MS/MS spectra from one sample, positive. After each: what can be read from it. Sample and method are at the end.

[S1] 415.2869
415.2810 100 C24H40NaO4+ (precursor)
357.2802 18
119.0847 11
147.1177 9 C11H15+
413.2349 9
358.2809 8
215.1806 7 C16H23+
95.0849 6
121.1016 6 C9H13+
135.1172 5 C10H15+
105.0723 5
107.0848 5
161.1339 5 C12H17+
187.1498 5 C14H19+
Annotation: Likely ChenoDeoxyCholic acid, CC(CCC(=O)O)C1CCC2C3C(O)CC4CC(O)CCC4(C)C3CCC12C or a close isomer (C24H40O4, [M+Na]+). A better scan would help confirm this. Confidence 0.72. RT 376 s.
Structure candidates for C24H40O4 [M+Na]+, most likely first: Deoxycholic acid, CC(CCC(=O)O)C1CCC2C3CCC4CC(O)CCC4(C)C3CC(O)C12C 27% | CC(CCC(=O)O)C1CCC2C3CCC4CC(O)CCC4(C)C3C(O)CC12C 6% | ChenoDeoxyCholic acid, CC(CCC(=O)O)C1CCC2C3C(O)CC4CC(O)CCC4(C)C3CCC12C 5% | not listed 62%

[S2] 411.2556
411.2513 100 C24H36NaO4+ (precursor)
145.1019 6 C11H13+
137.0588 4
Annotation: Best ion formula, uncertain: C24H36NaO4+. A better scan would help confirm this. Confidence 0.74. RT 363 s.

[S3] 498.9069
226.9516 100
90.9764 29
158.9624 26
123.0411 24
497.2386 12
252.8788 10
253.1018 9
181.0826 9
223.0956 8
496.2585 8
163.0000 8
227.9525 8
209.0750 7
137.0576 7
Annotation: Reads as salt cluster ion (C7H7O14Na8+). Confidence 0.64. RT 629 s.

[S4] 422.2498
130.0652 100 C9H8N+
168.1024 21 C9H14NO2+
180.1033 19 C10H14NO2+
108.0812 14 C7H10N+
131.0695 13
181.1073 4
109.0841 4
169.1064 3
122.0976 3
150.0921 3
153.0231 3
235.0875 2
293.1826 2
Annotation: C25H32N3O3+; most likely C25H31N3O3 as [M+H]+. No structure assigned. Confidence 0.89. RT 327 s.

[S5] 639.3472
180.1027 100 C10H14NO2+
347.1613 49
181.1039 16
348.1636 11
168.0651 9 C8H10NO3+
470.2627 7 C26H36N3O5+ (loss of C8H11NO3)
305.1870 4
345.1844 4
349.1611 3
637.4081 3
471.2731 3
301.1595 2
182.0871 2
120.0809 2
Annotation: C34H47N4O8+; most likely C34H46N4O8 as [M+H]+. No structure assigned. Likely class: Tetrapyrroles and derivatives. Confidence 0.77. RT 300 s.

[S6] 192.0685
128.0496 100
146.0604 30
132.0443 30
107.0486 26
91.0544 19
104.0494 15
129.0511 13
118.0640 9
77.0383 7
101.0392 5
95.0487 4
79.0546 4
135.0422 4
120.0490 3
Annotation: Reads as calcium adduct ion (CaC7H12N4+). Confidence 0.59. RT 198 s.

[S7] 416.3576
416.3530 100 C27H46NO2+ (precursor)
161.1328 51 C12H17+
398.3417 41 C27H44NO+ (loss of H2O)
273.2220 27 C19H29O+ (loss of C8H17NO)
255.2118 23 C19H27+ (loss of C8H19NO2)
147.1172 11 C11H15+
126.1269 10 C8H16N+
162.1369 8
399.3475 8
256.2148 7
274.2283 6
114.0921 6 C6H12NO+
145.1018 6 C11H13+
163.1118 5 C11H15O+
Annotation: [M+H]+ of C27H45NO2, probably Tomatidine, CC1CCC2(NC1)OC1CC3C4CCC5CC(O)CCC5(C)C4CCC3(C)C1C2C. Likely class: Steroids and steroid derivatives. Confidence 0.88. RT 318 s.
Structure candidates for C27H45NO2 [M+H]+, most likely first: Tomatidine, CC1CCC2(NC1)OC1CC3C4CCC5CC(O)CCC5(C)C4CCC3(C)C1C2C 88% | not listed 12%

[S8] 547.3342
422.2443 100
255.1505 27 C16H19N2O+
423.2495 22
547.3274 13 C32H43N4O4+ (precursor)
256.1517 5
424.2530 5
Annotation: C32H43N4O4+; most likely C32H42N4O4 as [M+H]+. No structure assigned. Confidence 0.80. RT 319 s.

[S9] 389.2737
147.1177 100 C11H15+
145.1016 83 C11H13+
325.2538 73 C23H33O+ (loss of CH2O2 + H2O)
199.1472 37 C15H19+ (loss of C9H18O4)
161.1323 35 C12H17+
213.1647 33 C16H21+ (loss of C8H16O4)
307.2414 30 C23H31+ (loss of CH6O4)
105.0699 26 C8H9+
197.1361 26
157.1009 22 C12H13+
171.1169 21 C13H15+
119.0854 21 C9H11+
185.1322 20 C14H17+
353.2509 19 C24H33O2+ (loss of 2 H2O)
Annotation: [M+H]+ of C24H36O4; best candidate, uncertain: 3,12-Diketocholanic acid, CC(CCC(=O)O)C1CCC2C3CCC4CC(=O)CCC4(C)C3CC(=O)C12C. Likely class: Steroids and steroid derivatives. Confidence 0.68. RT 363 s.
Structure candidates for C24H36O4 [M+H]+, most likely first: 3,12-Diketocholanic acid, CC(CCC(=O)O)C1CCC2C3CCC4CC(=O)CCC4(C)C3CC(=O)C12C 68% | 7,12-Dioxo-5beta-cholan-24-oic acid, CC(CCC(=O)O)C1CCC2C3C(=O)CC4CCCCC4(C)C3CC(=O)C12C 3% | not listed 29%

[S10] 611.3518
168.1020 100 C9H14NO2+
293.1861 99 C16H25N2O3+
275.1756 51 C16H23N2O2+
150.0910 50 C9H12NO+
180.1038 23 C10H14NO2+
294.1915 18
276.1797 17
169.1062 13
166.0877 11 C9H12NO2+
305.1512 9
287.1391 9 C16H19N2O3+
609.3418 8
233.1662 8 C14H21N2O+
151.0935 6
Annotation: C33H47N4O7+; most likely C33H46N4O7 as [M+H]+. No structure assigned. Confidence 0.83. RT 303 s.

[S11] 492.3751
474.3588 100 C29H48NO4+ (loss of H2O)
475.3630 32
128.0705 29 C6H10NO2+
476.3659 5
299.2391 5 C21H31O+ (loss of C8H19NO4)
180.1022 4 C10H14NO2+
156.1004 4
206.0808 3
281.2296 3
100.0773 2
255.2117 2
140.1072 2
161.1338 2
346.1388 2
Annotation: C29H50NO5+; most likely C29H49NO5 as [M+H]+. No structure assigned. Likely class: Steroids and steroid derivatives. Confidence 0.90. RT 252 s.

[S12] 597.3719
180.1017 100 C10H14NO2+
305.1870 50
430.2717 43
470.2666 17
595.3450 17
345.1833 15
306.1885 15
431.2807 13
303.1688 8
181.1050 8
471.2664 7 C30H35N2O3+ (loss of C3H14N2O3)
138.0970 6
166.0855 5 C9H12NO2+
260.1692 5
Annotation: Best ion formula, uncertain: C33H49N4O6+. A better scan would help confirm this. Confidence 0.73. RT 307 s.
Structure candidates for C33H48N4O6 [M+H]+, most likely first: Stercobilinogen, CCC1C(=O)NC(Cc2[nH]c(Cc3[nH]c(CC4NC(=O)C(C)C4CC)c(C)c3CCC(=O)O)c(CCC(=O)O)c2C)C1C 37% | not listed 63%

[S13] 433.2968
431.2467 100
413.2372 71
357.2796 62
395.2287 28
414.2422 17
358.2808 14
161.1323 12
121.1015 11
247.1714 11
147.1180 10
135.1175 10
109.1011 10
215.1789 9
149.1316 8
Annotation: Best ion formula, uncertain: C24H42NaO5+. Another ion of the same compound would help confirm this. Some main peaks are unassigned, so the spectrum may be mixed. RT 375 s.

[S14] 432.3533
414.3360 100 C27H44NO2+ (loss of H2O)
415.3428 41
112.0768 28 C6H10NO+
273.2227 10 C19H29O+ (loss of C8H17NO2)
255.2073 6
146.0290 5
161.1335 5 C12H17+
416.3512 5
163.1126 4
430.3398 4
124.1115 3
300.1315 3
396.3238 3
128.0688 3
Annotation: Tentatively CC1CNC2C(C)C3C(CC4C5CCC6CC(O)CCC6(C)C5CCC43C)OC2(O)C1 or a related isomer (C27H45NO3, [M+H]+). Likely class: Steroids and steroid derivatives. Confidence 0.51. RT 288 s.
Structure candidates for C27H45NO3 [M+H]+, most likely first: CC1CNC2C(C)C3C(CC4C5CCC6CC(O)CCC6(C)C5CCC43C)OC2(O)C1 35% | CC1CNC2(CC1O)OC1CC3C4CCC5CC(O)CCC5(C)C4CCC3(C)C1C2C 6% | Peimine, CC1CCC2N(C1)CC1C3CC4C(CC(O)C5CC(O)CCC54C)C3CCC1C2(C)O 3% | not listed 56%

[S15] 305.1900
180.1013 100 C10H14NO2+ (loss of C7H11NO)
108.0808 54 C7H10N+ (loss of C10H15NO3)
124.0758 43 C7H10NO+ (loss of C10H15NO2)
120.0812 41 C8H10N+ (loss of C9H15NO3)
121.0882 39
138.0919 30 C8H12NO+ (loss of C9H13NO2)
95.0862 21 C7H11+
162.0915 16 C10H12NO+ (loss of C7H13NO2)
245.1628 12 C15H21N2O+ (loss of C2H4O2)
122.0930 10
166.0879 8 C9H12NO2+ (loss of C8H13NO)
106.0647 8 C7H8N+ (loss of C10H17NO3)
148.0766 7 C9H10NO+ (loss of C8H15NO2)
181.1058 7
Annotation: Best ion formula, uncertain: C17H25N2O3+. Confidence 0.66. RT 240 s.

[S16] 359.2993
95.0859 100 C7H11+
135.1167 88 C10H15+
107.0857 86 C8H11+
121.1014 67 C9H13+
93.0700 56 C7H9+
109.1022 55 C8H13+
149.1338 51 C11H17+
81.0701 42 C6H9+
133.1011 34 C10H13+
119.0862 31 C9H11+
79.0547 21 C6H7+
161.1323 19 C12H17+ (loss of C12H22O2)
147.1167 19 C11H15+
163.1482 16 C12H19+ (loss of C12H20O2)
Annotation: [M+H-H2O]+ of C24H40O3; best candidate, uncertain: Lithocholic acid, CC(CCC(=O)O)C1CCC2C3CCC4CC(O)CCC4(C)C3CCC12C. Likely class: Steroids and steroid derivatives. Confidence 0.60. RT 439 s.
Structure candidates for C24H40O3 [M+H-H2O]+, most likely first: Lithocholic acid, CC(CCC(=O)O)C1CCC2C3CCC4CC(O)CCC4(C)C3CCC12C 60% | CC(CCC(=O)O)C1CCC2C3CCC4CCCC(O)C4(C)C3CCC12C 4% | 7alpha-Hydroxy-5beta-cholan-24-oic Acid, CC(CCC(=O)O)C1CCC2C3C(O)CC4CCCCC4(C)C3CCC12C 3% | not listed 33%

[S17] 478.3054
380.3309 100 C27H42N+ (loss of H2O4S)
398.3427 25 C27H44NO+ (loss of SO3)
381.3376 20
399.3582 14
83.0881 6
441.3836 5
149.0982 4 C7H17OS+
213.8552 4
Annotation: Best ion formula, uncertain: C27H44NO4S+. Likely class: Steroids and steroid derivatives. Confidence 0.63. RT 286 s.

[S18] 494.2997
414.3363 100 C27H44NO2+ (loss of SO3)
396.3285 48 C27H42NO+ (loss of H2O4S)
415.3400 33
397.3285 18
494.2966 9 C27H44NO5S+ (precursor)
473.3492 4
180.1052 4
416.3315 3
137.0561 3
203.0914 2
292.1233 2
398.3315 2
166.0906 2
221.1239 2
Annotation: C27H44NO5S+; most likely C27H43NO5S as [M+H]+. No structure assigned. Confidence 0.81. RT 272 s.

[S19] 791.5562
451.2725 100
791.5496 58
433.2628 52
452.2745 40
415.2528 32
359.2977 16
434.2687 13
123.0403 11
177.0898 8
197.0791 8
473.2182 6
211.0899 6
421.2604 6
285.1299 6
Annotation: Best ion formula, uncertain: C48H80KO6+. Another ion of the same compound would help confirm this. Some main peaks are unassigned, so the spectrum may be mixed. RT 438 s.

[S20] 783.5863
357.2791 100 C24H37O2+
358.2816 27
355.2609 19 C24H35O2+
373.2727 13 C24H37O3+
339.2635 9
337.2522 7 C24H33O+
356.2660 6
359.2827 4
321.2560 3
375.2820 3
374.2732 3
261.1849 3
369.2230 2
Annotation: Tentatively CC(CCC(=O)O)C1CCC2C3C(O)CC4CC(OC(=O)CCC(C)C5CCC6C7C(O)CC8CC(O)CCC8(C)C7CC(O)C56C)CCC4(C)C3CCC12C or a related isomer (C48H78O8, [M+H]+). Confidence 0.51. RT 380 s.
Structure candidates for C48H78O8 [M+H]+, most likely first: CC(CCC(=O)O)C1CCC2C3C(O)CC4CC(OC(=O)CCC(C)C5CCC6C7C(O)CC8CC(O)CCC8(C)C7CC(O)C56C)CCC4(C)C3CCC12C 38% | CC(CCC(=O)OC1CCC2(C)C(C1)CC(O)C1C2CC(O)C2(C)C(C(C)CCC(=O)O)CCC12)C1CCC2C3CCC4CC(O)CCC4(C)C3CC(O)C12C 10% | CC(CCC(=O)OC1CCC2(C)C(C1)CC(O)C1C2CC(O)C2(C)C(C(C)CCC(=O)O)CCC12)C1CCC2C3C(O)CC4CC(O)CCC4(C)C3CCC12C 7% | not listed 45%

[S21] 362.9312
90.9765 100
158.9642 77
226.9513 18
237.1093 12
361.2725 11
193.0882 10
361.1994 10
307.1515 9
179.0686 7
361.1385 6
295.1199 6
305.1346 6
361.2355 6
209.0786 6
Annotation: Reads as inorganic or metal-containing ion. Confidence 0.80. RT 635 s.

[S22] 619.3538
315.1677 100
202.0841 50
327.1688 31
540.0059 28
619.3473 22 C33H48N4NaO6+ (precursor)
316.1714 20
477.9903 10
558.0161 10
148.0732 8
475.9927 7
328.1722 6
180.1026 5 C10H14NO2+
203.0887 4
413.9796 4
Annotation: [M+Na]+ of C33H48N4O6, probably Stercobilinogen, CCC1C(=O)NC(Cc2[nH]c(Cc3[nH]c(CC4NC(=O)C(C)C4CC)c(C)c3CCC(=O)O)c(CCC(=O)O)c2C)C1C. Confidence 0.71. RT 342 s.
Structure candidates for C33H48N4O6 [M+Na]+, most likely first: Stercobilinogen, CCC1C(=O)NC(Cc2[nH]c(Cc3[nH]c(CC4NC(=O)C(C)C4CC)c(C)c3CCC(=O)O)c(CCC(=O)O)c2C)C1C 71% | not listed 29%

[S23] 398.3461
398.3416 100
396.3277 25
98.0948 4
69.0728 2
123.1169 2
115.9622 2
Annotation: Best ion formula, uncertain: C27H44NO+. A better scan would help confirm this. RT 303 s.

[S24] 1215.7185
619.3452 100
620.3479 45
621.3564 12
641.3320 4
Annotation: Best ion formula, uncertain: C66H96N8NaO12+. Another ion of the same compound would help confirm this. Some main peaks are unassigned, so the spectrum may be mixed. RT 343 s.

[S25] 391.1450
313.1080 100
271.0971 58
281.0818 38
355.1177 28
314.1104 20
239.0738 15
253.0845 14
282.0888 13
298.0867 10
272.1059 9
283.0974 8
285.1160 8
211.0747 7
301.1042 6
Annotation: Reads as metal adduct ion. Confidence 0.56. RT 254 s.

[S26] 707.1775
707.1706 100 C30H36NaO18+ (precursor)
226.9523 15
200.9523 14 C2HO11+
123.0417 10 C5H8NaO2+
336.9276 8
237.1100 6
137.0566 5 C6H10NaO2+
362.9234 5
158.9636 5
703.3694 4
295.1536 4
367.1758 4
235.1318 4
216.9223 4
Annotation: Best ion formula, uncertain: C30H36NaO18+. Another ion of the same compound would help confirm this. Confidence 0.79. RT 603 s.

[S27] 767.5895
357.2794 100 C24H37O2+
358.2827 21
123.0430 12 C7H7O2+
235.1335 8 C14H19O3+
200.9492 8
339.2579 7
237.1168 7
351.1786 6 C19H27O6+
181.0869 6 C10H13O3+
346.7885 6
275.2060 6
103.0148 5
375.2969 5
303.1500 5
Annotation: Best ion formula, uncertain: C48H79O7+. A better scan would help confirm this. Confidence 0.71. RT 575 s.
Structure candidates for C48H78O7 [M+H]+, most likely first: CC(CCC(=O)OC1CCC2(C)C(C1)CC(O)C1C2CCC2(C)C(C(C)CCC(=O)O)CCC12)C1CCC2C3C(O)CC4CC(O)CCC4(C)C3CCC12C 7% | CC(CCC(=O)OC1CCC2(C)C(CCC3C2CC(O)C2(C)C(C(C)CCC(=O)O)CCC32)C1)C1CCC2C3CCC4CC(O)CCC4(C)C3CC(O)C12C 5% | not listed 88%

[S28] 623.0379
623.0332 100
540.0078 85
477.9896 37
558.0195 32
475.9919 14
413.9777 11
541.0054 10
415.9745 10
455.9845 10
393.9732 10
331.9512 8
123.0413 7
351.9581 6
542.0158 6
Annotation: Reads as inorganic or metal-containing ion. A better scan would help confirm this. Confidence 0.75. RT 574 s.

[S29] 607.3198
180.1024 100 C10H14NO2+
303.1696 41
181.1076 21
124.0752 11 C7H10NO+
304.1750 9
301.1558 8
317.1500 7
126.0921 7 C7H12NO+
182.0823 5 C9H12NO3+
315.1335 3
287.1376 3
137.0588 3
319.1542 3
164.0717 3
Annotation: Best ion formula, uncertain: C33H43N4O7+. Likely class: Tetrapyrroles and derivatives. Confidence 0.89. RT 279 s.

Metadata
Sample origin: Homo sapiens
Instrument: maXis
Preparation in this study: Stool extracted overnight at 4 C in 70% methanol with sulfamethoxazole standard, diluted 1:4; Kinetex C18 UPLC, Bruker maxis qTOF, positive mode, data-dependent MS2.
This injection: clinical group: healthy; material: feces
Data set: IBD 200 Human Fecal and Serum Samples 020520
